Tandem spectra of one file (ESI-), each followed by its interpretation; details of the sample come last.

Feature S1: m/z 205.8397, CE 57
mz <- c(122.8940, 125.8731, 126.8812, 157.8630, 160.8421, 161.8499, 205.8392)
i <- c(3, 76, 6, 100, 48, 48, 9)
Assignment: Likely inorganic or metal-containing ion. Estimated probability 0.80. tR 397 s.

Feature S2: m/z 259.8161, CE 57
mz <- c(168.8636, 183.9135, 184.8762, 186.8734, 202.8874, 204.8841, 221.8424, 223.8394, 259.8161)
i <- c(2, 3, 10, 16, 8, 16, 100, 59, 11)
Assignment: Likely inorganic or metal-containing ion. Estimated probability 0.80. tR 396 s.

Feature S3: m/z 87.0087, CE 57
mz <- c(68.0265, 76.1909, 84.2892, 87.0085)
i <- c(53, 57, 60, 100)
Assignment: Composition C3H3O3-; not identified further. This scan alone may not settle the call. Some main peaks are unassigned, so the spectrum may be mixed. tR 393 s.

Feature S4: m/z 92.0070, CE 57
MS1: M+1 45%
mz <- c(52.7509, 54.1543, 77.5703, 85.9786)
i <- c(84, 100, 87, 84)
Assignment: Ion formula probably C2H3O4-. What was isolated is the M+1 isotope of that ion. tR 394 s.

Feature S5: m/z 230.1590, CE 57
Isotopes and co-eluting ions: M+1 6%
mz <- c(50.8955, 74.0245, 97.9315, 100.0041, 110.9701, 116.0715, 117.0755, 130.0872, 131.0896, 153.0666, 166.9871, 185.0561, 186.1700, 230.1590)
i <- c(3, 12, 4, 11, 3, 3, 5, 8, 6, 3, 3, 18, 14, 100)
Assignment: Neutral losses: CO2 to 186.1700. Composition C11H21N2O3-; not identified further. What was isolated is the M+1 isotope of that ion. tR 391 s.

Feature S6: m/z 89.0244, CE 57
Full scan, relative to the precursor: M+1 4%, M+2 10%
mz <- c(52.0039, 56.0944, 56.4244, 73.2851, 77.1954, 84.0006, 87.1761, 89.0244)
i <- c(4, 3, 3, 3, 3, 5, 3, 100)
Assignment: Composition C3H5O3-; not identified further. This scan alone may not settle the call. tR 388 s.

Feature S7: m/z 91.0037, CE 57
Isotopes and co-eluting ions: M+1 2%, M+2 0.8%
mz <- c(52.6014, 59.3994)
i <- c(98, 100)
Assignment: Ion formula probably C2H3O4-. This scan alone may not settle the call. Some main peaks are unassigned, so the spectrum may be mixed. tR 395 s.

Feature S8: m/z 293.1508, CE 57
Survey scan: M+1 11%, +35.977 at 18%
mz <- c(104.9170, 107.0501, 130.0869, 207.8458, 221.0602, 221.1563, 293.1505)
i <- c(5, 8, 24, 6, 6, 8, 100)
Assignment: Fragments: 130.0869 C6H12NO2-, 107.0501 C7H7O-. Ion formula probably C15H21N2O4-. Estimated probability 0.66. tR 395 s.
Candidates for C15H22N2O4 [M-H]-, with the chance of each: H-Tyr-Ile-OH, CCC(C)C(NC(=O)C(N)Cc1ccc(O)cc1)C(=O)O, p=22%; H-Tyr-Leu-OH, CC(C)CC(NC(=O)C(N)Cc1ccc(O)cc1)C(=O)O, p=9%; COc1cccc(CNC(=O)NC(CC(C)C)C(=O)O)c1, p=4%; something else, p=65%

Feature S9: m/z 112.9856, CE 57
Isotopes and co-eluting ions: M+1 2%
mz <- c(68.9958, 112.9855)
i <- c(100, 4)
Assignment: Neutral losses: CO2 to 68.9958. [M-H]- of C2HF3O2; best candidate, uncertain: Trifluoroacetic acid, O=C(O)C(F)(F)F. Class: Carboxylic acids and derivatives. Estimated probability 0.56. tR 391 s.
Candidates for C2HF3O2 [M-H]-, with the chance of each: Trifluoroacetic acid, O=C(O)C(F)(F)F, p=56%; 2,2-difluoro-2-hydroxyacetyl fluoride, O=C(F)C(O)(F)F, p=10%; 3,3,4-trifluorodioxetane, FC1OOC1(F)F, p=4%; something else, p=30%

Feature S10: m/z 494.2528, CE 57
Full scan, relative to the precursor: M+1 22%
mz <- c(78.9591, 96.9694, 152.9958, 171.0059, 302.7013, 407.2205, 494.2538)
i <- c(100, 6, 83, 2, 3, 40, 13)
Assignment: Peaks explained: 407.2205 C19H36O7P-, 152.9958 C3H6O5P-, 96.9694 H2O4P-, 78.9591 O3P-. Likely the lipid LPS 16:1 (C22H42NO9P, [M-H]-). Estimated probability 0.88. tR 386 s.

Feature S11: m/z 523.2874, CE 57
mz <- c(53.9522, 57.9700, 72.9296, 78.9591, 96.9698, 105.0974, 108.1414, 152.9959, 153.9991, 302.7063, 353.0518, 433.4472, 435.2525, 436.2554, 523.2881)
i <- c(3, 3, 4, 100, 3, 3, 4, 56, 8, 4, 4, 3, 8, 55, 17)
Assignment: Likely the lipid LPS 18:1 (C24H46NO9P, [M-H]-). What was isolated is the M+1 isotope of that ion. Estimated probability 0.86. tR 388 s.

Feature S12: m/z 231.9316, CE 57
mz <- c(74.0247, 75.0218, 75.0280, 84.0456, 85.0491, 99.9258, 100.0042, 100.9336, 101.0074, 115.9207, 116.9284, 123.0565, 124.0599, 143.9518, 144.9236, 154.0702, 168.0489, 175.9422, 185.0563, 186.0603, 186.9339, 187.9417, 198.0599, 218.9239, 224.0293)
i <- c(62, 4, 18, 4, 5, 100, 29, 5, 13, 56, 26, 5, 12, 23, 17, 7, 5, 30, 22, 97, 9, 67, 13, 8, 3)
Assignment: Likely inorganic or metal-containing ion. This scan alone may not settle the call. Estimated probability 0.78. tR 387 s.

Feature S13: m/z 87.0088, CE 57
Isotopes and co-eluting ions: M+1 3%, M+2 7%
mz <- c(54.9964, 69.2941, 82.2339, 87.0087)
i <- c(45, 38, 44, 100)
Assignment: Composition C3H3O3-; not identified further. This scan alone may not settle the call. Some main peaks are unassigned, so the spectrum may be mixed. tR 388 s.

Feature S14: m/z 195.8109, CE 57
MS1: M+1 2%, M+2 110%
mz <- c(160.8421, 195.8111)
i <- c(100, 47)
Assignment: Likely inorganic or metal-containing ion. This scan alone may not settle the call. Estimated probability 0.78. tR 396 s.

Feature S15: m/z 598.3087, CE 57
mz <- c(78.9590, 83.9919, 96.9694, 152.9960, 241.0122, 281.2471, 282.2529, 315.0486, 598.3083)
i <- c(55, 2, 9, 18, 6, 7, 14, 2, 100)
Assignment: [M-H]- of LPI 18:1, C27H51O12P. What was isolated is the M+1 isotope of that ion. Estimated probability 0.92. tR 392 s.

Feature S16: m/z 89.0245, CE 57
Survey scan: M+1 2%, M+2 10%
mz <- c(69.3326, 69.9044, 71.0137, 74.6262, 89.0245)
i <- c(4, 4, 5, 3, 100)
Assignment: Neutral losses: H2O to 71.0137. Composition C3H5O3-; not identified further. This scan alone may not settle the call. tR 392 s.

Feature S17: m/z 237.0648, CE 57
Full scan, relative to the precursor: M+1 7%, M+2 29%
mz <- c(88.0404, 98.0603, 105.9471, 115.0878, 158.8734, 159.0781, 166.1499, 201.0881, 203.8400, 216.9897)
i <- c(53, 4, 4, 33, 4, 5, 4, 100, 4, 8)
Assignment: Neutral losses: HCl to 201.0881. Fragment formulas: 201.0881 C8H13N2O4-, 115.0878 C5H11N2O-, 88.0404 C3H6NO2-. [M+Cl]- of C8H14N2O4; probably 2-[[(2S)-2-acetamidopropanoyl]amino]propanoic acid, CC(=O)NC(C)C(=O)NC(C)C(=O)O or a near isomer. Class: Carboxylic acids and derivatives. Estimated probability 0.72. tR 388 s.
Candidates for C8H14N2O4 [M+Cl]-, with the chance of each: 2-[[(2S)-2-acetamidopropanoyl]amino]propanoic acid, CC(=O)NC(C)C(=O)NC(C)C(=O)O, p=72%; something else, p=28%

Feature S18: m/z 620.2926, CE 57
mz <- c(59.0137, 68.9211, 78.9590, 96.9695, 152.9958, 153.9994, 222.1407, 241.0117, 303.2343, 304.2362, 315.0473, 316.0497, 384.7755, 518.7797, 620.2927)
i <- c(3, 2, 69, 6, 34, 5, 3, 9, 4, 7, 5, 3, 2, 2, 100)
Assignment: A weak lead: LPI 20:4, C29H49O12P, [M-H]-. What was isolated is the M+1 isotope of that ion. Estimated probability 0.61. tR 387 s.

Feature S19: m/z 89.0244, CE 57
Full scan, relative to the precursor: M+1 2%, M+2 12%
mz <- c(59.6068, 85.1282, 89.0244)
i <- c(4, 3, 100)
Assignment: Composition C3H5O3-; not identified further. This scan alone may not settle the call. tR 396 s.

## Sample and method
Species: Homo sapiens
Instrument: Thermo Q Exactive HF hybrid Orbitrap
Study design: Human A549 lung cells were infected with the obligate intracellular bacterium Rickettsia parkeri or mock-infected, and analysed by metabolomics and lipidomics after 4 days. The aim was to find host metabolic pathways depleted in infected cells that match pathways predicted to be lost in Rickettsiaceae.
Material: A549 cells
Strain: A549
Treatment: mock infection (DMEM only)
Time: 4 days
This injection: genotype: Human
Dataset: Evolutionary genomics identifies host-directed therapeutics to treat intracellular bacterial infections
Accession: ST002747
